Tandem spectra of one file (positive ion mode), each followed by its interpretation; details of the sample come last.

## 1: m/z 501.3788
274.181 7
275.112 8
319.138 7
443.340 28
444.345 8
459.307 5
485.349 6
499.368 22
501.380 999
Formula candidates: C28H53O7+ (81% of fragment height). It comes off at 7.6 min.

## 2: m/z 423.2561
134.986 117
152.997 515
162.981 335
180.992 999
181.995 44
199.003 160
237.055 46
[M+H]+ of C20H39O7P; best candidate, uncertain: dibutyl 2-dibutoxyphosphorylbutanedioate, CCCCOC(=O)CC(C(=O)OCCCC)P(=O)(OCCCC)OCCCC. This scan alone may not settle the call. (p = 0.51). It comes off at 7.5 min.
Possible structures for C20H39O7P [M+H]+ (probability): dibutyl 2-dibutoxyphosphorylbutanedioate, CCCCOC(=O)CC(C(=O)OCCCC)P(=O)(OCCCC)OCCCC (51%); none of these (49%)
Peaks: 134.986 = C3H4O4P+; 152.997 = C3H6O5P+; 162.981 = C4H4O5P+; 180.992 = C4H6O6P+; 237.055 = C8H14O6P+

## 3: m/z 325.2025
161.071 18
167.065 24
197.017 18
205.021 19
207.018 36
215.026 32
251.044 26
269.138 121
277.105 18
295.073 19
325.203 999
The ion is C16H30NaO5+. Another ion of the same compound would help confirm this. It comes off at 7.4 min.

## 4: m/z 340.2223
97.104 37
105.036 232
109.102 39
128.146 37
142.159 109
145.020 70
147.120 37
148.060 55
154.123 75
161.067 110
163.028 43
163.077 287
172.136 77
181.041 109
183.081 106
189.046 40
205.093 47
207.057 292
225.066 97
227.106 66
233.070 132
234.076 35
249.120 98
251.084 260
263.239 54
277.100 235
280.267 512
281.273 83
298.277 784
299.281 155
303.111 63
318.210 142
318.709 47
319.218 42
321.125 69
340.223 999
Small ions: 142.159 C9H20N+, 109.102 C8H13+. It comes off at 7.5 min.

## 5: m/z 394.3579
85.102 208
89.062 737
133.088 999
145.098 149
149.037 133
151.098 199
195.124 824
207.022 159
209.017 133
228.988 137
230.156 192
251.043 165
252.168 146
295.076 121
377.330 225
Tentatively 2-[2-[2-(2-tridecoxyethoxy)ethoxy]ethoxy]ethanol, CCCCCCCCCCCCCOCCOCCOCCOCCO or a related isomer (C21H44O5, [M+NH4]+). (p = 0.60). It comes off at 7.6 min.
Possible structures for C21H44O5 [M+NH4]+ (probability): 2-[2-[2-(2-tridecoxyethoxy)ethoxy]ethoxy]ethanol, CCCCCCCCCCCCCOCCOCCOCCOCCO (60%); none of these (40%)
Peaks: 85.102 = C6H13+; 151.098 = C6H15O4+; 195.124 = C8H19O5+; 377.330 = C21H45O5+ loss of NH3

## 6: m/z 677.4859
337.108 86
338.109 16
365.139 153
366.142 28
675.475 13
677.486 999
Tentative composition C34H70NaO11+. Another ion of the same compound would help confirm this. It comes off at 7.7 min.

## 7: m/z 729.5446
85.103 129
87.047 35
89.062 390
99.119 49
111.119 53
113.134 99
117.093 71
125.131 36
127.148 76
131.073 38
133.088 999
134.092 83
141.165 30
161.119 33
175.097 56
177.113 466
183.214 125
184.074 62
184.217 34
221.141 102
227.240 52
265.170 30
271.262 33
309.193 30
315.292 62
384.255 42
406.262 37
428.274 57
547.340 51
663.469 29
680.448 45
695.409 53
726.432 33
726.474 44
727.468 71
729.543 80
Tentative composition C37H77O13+. Another ion of the same compound would help confirm this. (p = 0.82). It comes off at 7.3 min.
Peaks: 85.103 = C6H13+; 89.062 = C4H9O2+; 111.119 = C8H15+; 113.134 = C8H17+; 127.148 = C9H19+; 133.088 = C6H13O3+; 175.097 = C8H15O4+; 177.113 = C8H17O4+; 221.141 = C10H21O5+; 227.240 = C15H31O+; 315.292 = C19H39O3+; 729.543 = C37H77O13+ (precursor)

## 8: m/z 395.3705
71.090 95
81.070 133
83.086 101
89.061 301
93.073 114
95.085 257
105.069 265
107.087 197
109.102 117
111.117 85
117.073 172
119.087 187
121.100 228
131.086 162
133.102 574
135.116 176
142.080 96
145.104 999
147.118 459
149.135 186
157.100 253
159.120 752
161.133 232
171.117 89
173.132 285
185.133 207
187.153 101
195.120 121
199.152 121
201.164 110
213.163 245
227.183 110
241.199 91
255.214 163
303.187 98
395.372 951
Likely formula C29H50O2 ([M+H-2H2O]+, ion C29H47+). (p = 0.88). It comes off at 7.8 min.
Peaks: 81.070 = C6H9+; 83.086 = C6H11+; 95.085 = C7H11+; 105.069 = C8H9+; 107.087 = C8H11+; 109.102 = C8H13+; 111.117 = C8H15+; 119.087 = C9H11+; 121.100 = C9H13+; 131.086 = C10H11+; 133.102 = C10H13+; 135.116 = C10H15+; 147.118 = C11H15+; 149.135 = C11H17+; 157.100 = C12H13+; 161.133 = C12H17+; 171.117 = C13H15+; 173.132 = C13H17+; 185.133 = C14H17+; 201.164 = C15H21+; 213.163 = C16H21+; 255.214 = C19H27+; 395.372 = C29H47+ (precursor)

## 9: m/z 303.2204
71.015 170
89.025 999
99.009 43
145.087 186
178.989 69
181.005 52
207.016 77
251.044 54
Likely formula C16H30O5 ([M+H]+, ion C16H31O5+). This scan alone may not settle the call. (p = 0.74). It comes off at 7.4 min.
Possible structures for C16H30O5 [M+H]+ (probability): dibutyl 2-butoxybutanedioate, CCCCOC(=O)CC(OCCCC)C(=O)OCCCC (42%); bis(2-methylpropyl) 2-(2-methylpropoxy)butanedioate, CC(C)COC(=O)CC(OCC(C)C)C(=O)OCC(C)C (7%); none of these (51%)
Peaks: 89.025 = C3H5O3+; 99.009 = C4H3O3+; 145.087 = C7H13O3+

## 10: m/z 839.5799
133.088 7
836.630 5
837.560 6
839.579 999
Tentative composition C41H84NaO15+. This scan alone may not settle the call. It comes off at 7.4 min.

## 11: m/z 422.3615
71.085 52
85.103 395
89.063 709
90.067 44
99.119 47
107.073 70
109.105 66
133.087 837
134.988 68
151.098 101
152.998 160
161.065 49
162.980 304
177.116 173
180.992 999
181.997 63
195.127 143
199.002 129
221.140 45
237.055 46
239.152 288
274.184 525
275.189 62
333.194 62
Small ions: 85.103 C6H13+, 71.085 C5H11+. It comes off at 7.4 min.

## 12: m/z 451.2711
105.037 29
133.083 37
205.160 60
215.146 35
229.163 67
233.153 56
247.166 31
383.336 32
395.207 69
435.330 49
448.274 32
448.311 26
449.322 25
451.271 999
Tentative composition C23H40NaO7+. Another ion of the same compound would help confirm this. It comes off at 7.8 min.

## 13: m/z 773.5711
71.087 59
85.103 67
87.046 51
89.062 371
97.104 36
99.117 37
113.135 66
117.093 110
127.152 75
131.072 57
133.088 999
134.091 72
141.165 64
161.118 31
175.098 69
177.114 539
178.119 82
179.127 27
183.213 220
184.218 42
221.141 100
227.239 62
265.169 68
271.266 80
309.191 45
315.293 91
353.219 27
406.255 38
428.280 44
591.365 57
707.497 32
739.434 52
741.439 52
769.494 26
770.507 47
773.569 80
Tentative composition C39H81O14+. Another ion of the same compound would help confirm this. (p = 0.68). It comes off at 7.4 min.
Peaks: 71.087 = C5H11+; 87.046 = C4H7O2+; 113.135 = C8H17+; 131.072 = C6H11O3+; 133.088 = C6H13O3+; 141.165 = C10H21+; 175.098 = C8H15O4+; 177.114 = C8H17O4+; 183.213 = C13H27+; 221.141 = C10H21O5+; 227.239 = C15H31O+; 271.266 = C17H35O2+; 309.191 = C14H29O7+; 315.293 = C19H39O3+; 591.365 = C26H55O14+; 773.569 = C39H81O14+ (precursor)

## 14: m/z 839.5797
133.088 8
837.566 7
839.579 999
Tentative composition C41H84NaO15+. This scan alone may not settle the call. (p = 0.69). It comes off at 7.4 min.
Possible structures for C41H84O15 [M+Na]+ (probability): CCCCCCCCCCCCCOCCOCCOCCOCCOCCOCCOCCOCCOCCOCCOCCOCCOCCOCCO (29%); CC(C)CCCCCCCCCCOCCOCCOCCOCCOCCOCCOCCOCCOCCOCCOCCOCCOCCOCCO (3%); none of these (68%)
Peaks: 133.088 = C6H13O3+; 839.579 = C41H84NaO15+ (precursor)

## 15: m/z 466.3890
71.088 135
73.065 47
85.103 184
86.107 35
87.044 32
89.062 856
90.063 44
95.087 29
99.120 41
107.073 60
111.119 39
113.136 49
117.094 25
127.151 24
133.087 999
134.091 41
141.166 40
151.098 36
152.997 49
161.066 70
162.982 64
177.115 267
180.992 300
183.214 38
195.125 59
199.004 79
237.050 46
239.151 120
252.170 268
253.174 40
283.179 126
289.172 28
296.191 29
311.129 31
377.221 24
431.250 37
Small ions: 89.062 C4H9O2+, 85.103 C6H13+. It comes off at 7.5 min.

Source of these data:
Organism or sample type: Homo sapiens
Instrument: maXis
Preparation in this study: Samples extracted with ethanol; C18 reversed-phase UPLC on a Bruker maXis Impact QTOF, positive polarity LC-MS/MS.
Material: skin swab
Method: C18 RP-UPLC maXis Impact positive mode
Clinical group: healthy late preterm infant
Tags: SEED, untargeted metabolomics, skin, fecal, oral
